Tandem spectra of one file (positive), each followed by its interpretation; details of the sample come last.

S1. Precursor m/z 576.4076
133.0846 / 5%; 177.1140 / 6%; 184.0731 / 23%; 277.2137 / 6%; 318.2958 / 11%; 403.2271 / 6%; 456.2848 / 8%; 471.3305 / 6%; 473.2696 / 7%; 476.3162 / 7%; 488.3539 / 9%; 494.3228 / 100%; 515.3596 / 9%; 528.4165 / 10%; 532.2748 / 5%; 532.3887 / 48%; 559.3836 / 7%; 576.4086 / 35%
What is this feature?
Formula: undetermined. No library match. Retention time: 1.2 min.

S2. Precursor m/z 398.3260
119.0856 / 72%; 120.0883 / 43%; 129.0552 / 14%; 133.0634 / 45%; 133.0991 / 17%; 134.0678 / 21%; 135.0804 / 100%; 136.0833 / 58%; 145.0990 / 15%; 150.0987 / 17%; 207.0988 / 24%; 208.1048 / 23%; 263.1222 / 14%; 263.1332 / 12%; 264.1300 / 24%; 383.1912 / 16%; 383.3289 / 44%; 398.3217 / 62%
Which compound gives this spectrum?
By mass alone: 129.0552 C6H9O3+, 119.0856 C9H11+. Formula: undetermined. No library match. Retention time: 1.2 min.

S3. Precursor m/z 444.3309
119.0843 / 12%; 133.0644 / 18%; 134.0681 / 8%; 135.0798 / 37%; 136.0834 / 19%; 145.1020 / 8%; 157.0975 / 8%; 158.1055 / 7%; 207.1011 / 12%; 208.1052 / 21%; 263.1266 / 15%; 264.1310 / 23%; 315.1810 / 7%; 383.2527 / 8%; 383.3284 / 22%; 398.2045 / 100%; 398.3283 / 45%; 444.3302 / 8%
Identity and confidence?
Tentative composition C24H46NO6+. A better scan would help confirm this. Some main peaks are unassigned, so the spectrum may be mixed. Retention time: 1.2 min.

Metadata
Source: Homo sapiens
Study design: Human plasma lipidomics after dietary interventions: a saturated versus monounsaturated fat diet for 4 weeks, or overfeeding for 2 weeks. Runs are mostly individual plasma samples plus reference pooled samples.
Sample: material: plasma
Title: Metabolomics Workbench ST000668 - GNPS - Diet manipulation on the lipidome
